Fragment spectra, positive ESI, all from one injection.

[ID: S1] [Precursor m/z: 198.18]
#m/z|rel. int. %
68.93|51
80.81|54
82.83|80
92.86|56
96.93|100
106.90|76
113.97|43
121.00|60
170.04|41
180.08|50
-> Best ion formula, uncertain: C12H24NO+. This spectrum alone may not be enough to confirm it. It comes off at 8.9 min. Collision energy 35.

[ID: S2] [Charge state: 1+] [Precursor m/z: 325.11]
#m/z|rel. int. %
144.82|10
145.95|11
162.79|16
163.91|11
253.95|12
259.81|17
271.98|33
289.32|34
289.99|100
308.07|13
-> Best ion formula, uncertain: C12H21O10+. This spectrum alone may not be enough to confirm it. It comes off at 12.3 min. Collision energy 35.

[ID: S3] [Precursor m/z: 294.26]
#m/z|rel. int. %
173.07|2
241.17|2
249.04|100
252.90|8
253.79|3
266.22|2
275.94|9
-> Best ion formula, uncertain: C15H36NO4+. This spectrum alone may not be enough to confirm it. It comes off at 8.4 min. Collision energy 35.

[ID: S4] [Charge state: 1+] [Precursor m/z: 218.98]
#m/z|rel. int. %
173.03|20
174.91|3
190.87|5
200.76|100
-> Best ion formula, uncertain: C7H4N2NaO3S+. This spectrum alone may not be enough to confirm it. It comes off at 9.8 min. Collision energy 35.

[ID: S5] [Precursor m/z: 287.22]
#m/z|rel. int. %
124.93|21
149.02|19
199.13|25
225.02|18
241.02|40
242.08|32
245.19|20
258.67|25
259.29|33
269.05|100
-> Best ion formula, uncertain: C16H31O4+. This spectrum alone may not be enough to confirm it. It comes off at 8.7 min. Collision energy 35.

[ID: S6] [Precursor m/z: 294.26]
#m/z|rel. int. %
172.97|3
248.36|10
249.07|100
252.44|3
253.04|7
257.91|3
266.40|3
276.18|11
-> Best ion formula, uncertain: C15H36NO4+. This spectrum alone may not be enough to confirm it. It comes off at 9.0 min. Collision energy 35.

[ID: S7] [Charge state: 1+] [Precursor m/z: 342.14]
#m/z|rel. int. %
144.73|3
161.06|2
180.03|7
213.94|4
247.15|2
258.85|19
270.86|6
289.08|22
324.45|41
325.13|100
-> Best ion formula, uncertain: C12H24NO10+. This spectrum alone may not be enough to confirm it. It comes off at 12.5 min. Collision energy 35.

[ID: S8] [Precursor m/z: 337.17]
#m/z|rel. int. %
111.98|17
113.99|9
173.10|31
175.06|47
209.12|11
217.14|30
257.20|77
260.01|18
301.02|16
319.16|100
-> Best ion formula, uncertain: C12H25N4O7+. This spectrum alone may not be enough to confirm it. It comes off at 11.6 min. Collision energy 35.

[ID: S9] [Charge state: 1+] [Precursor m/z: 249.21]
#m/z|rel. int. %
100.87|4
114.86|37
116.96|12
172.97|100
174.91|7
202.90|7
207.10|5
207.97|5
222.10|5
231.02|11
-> Best ion formula, uncertain: C13H29O4+. This spectrum alone may not be enough to confirm it. It comes off at 8.3 min. Collision energy 35.

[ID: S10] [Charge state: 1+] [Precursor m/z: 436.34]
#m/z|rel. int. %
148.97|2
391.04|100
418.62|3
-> Best ion formula, uncertain: C26H46NO4+. This spectrum alone may not be enough to confirm it. It comes off at 8.7 min. Collision energy 35.

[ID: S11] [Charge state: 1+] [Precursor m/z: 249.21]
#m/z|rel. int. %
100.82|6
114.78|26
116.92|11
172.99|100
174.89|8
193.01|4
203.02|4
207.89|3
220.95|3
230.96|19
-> Best ion formula, uncertain: C13H29O4+. This spectrum alone may not be enough to confirm it. It comes off at 8.7 min. Collision energy 35.

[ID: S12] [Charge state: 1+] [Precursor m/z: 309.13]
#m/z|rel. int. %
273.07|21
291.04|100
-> Best ion formula, uncertain: C11H21N2O8+. This spectrum alone may not be enough to confirm it. It comes off at 12.2 min. Collision energy 35.

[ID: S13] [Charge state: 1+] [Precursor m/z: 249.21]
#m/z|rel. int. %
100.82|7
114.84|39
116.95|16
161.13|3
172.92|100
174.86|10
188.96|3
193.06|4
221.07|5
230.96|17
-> Best ion formula, uncertain: C13H29O4+. This spectrum alone may not be enough to confirm it. It comes off at 8.8 min. Collision energy 35.

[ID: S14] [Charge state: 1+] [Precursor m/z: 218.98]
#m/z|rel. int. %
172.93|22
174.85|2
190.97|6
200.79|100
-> Best ion formula, uncertain: C7H4N2NaO3S+. This spectrum alone may not be enough to confirm it. It comes off at 9.6 min. Collision energy 35.

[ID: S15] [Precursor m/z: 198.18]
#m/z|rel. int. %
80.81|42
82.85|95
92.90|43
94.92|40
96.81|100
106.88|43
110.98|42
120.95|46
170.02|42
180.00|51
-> Best ion formula, uncertain: C12H24NO+. This spectrum alone may not be enough to confirm it. It comes off at 8.3 min. Collision energy 35.

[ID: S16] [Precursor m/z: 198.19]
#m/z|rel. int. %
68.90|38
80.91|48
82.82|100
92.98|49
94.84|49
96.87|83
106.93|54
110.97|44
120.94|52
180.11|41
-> Best ion formula, uncertain: C12H24NO+. This spectrum alone may not be enough to confirm it. It comes off at 8.8 min. Collision energy 35.

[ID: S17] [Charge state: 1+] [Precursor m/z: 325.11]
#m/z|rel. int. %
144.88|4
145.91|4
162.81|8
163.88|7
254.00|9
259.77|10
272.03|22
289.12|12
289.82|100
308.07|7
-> Best ion formula, uncertain: C12H21O10+. This spectrum alone may not be enough to confirm it. It comes off at 12.4 min. Collision energy 35.

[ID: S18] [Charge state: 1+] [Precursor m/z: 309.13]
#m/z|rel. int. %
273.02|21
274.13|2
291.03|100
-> Best ion formula, uncertain: C11H21N2O8+. This spectrum alone may not be enough to confirm it. It comes off at 12.1 min. Collision energy 35.

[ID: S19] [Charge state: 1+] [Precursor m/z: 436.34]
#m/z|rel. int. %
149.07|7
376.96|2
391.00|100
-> Best ion formula, uncertain: C26H46NO4+. This spectrum alone may not be enough to confirm it. It comes off at 9.2 min. Collision energy 35.

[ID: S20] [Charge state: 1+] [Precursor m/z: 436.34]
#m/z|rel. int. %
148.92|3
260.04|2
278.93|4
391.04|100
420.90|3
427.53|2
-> Best ion formula, uncertain: C26H46NO4+. This spectrum alone may not be enough to confirm it. It comes off at 8.3 min. Collision energy 35.

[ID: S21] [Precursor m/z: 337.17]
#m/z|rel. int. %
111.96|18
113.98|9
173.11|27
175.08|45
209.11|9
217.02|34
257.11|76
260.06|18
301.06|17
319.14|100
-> Best ion formula, uncertain: C12H25N4O7+. This spectrum alone may not be enough to confirm it. It comes off at 11.5 min. Collision energy 35.

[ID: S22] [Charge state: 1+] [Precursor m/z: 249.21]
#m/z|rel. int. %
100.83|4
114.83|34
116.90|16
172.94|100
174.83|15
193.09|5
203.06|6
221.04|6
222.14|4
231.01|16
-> Best ion formula, uncertain: C13H29O4+. This spectrum alone may not be enough to confirm it. It comes off at 8.3 min. Collision energy 35.

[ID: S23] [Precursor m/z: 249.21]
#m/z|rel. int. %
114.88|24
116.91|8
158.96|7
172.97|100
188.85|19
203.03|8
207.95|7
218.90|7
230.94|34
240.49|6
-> Best ion formula, uncertain: C13H29O4+. This spectrum alone may not be enough to confirm it. It comes off at 10.2 min. Collision energy 35.

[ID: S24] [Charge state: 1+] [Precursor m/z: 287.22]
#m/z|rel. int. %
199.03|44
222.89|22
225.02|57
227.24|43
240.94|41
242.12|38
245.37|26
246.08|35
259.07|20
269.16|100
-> Best ion formula, uncertain: C16H31O4+. This spectrum alone may not be enough to confirm it. It comes off at 8.6 min. Collision energy 35.

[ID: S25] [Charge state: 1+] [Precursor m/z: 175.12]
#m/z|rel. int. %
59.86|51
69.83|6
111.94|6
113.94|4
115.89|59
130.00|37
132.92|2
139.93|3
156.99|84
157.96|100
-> Best ion formula, uncertain: C6H15N4O2+. This spectrum alone may not be enough to confirm it. It comes off at 11.4 min. Collision energy 35.

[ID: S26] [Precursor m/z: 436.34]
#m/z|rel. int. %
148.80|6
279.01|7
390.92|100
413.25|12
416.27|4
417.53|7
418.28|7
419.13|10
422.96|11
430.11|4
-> Best ion formula, uncertain: C26H46NO4+. This spectrum alone may not be enough to confirm it. It comes off at 10.2 min. Collision energy 35.

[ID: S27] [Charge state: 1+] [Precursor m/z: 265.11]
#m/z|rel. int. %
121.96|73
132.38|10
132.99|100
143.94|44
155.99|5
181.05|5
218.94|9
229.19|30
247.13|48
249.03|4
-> Best ion formula, uncertain: C12H17N4OS+. This spectrum alone may not be enough to confirm it. It comes off at 11.6 min. Collision energy 35.

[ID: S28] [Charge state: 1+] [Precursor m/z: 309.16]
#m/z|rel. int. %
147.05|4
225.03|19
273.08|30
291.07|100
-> Best ion formula, uncertain: C12H25N2O7+. This spectrum alone may not be enough to confirm it. It comes off at 10.5 min. Collision energy 35.

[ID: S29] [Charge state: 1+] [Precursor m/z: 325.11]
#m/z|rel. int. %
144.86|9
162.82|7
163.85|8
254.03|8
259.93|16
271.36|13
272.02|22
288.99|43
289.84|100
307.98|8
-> Best ion formula, uncertain: C12H21O10+. This spectrum alone may not be enough to confirm it. It comes off at 12.4 min. Collision energy 35.

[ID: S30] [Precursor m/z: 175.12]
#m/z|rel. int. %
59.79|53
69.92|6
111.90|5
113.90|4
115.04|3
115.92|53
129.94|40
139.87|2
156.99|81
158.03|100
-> Best ion formula, uncertain: C6H15N4O2+. This spectrum alone may not be enough to confirm it. It comes off at 11.3 min. Collision energy 35.

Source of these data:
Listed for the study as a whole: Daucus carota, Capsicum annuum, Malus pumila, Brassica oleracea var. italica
Acquired on: LTQ-FT (Thermo Fisher Scientific)
Run details: organism: Allium cepa; tissue: peeled bulb; isolate: KDRI2022_SE62_KP012
Project: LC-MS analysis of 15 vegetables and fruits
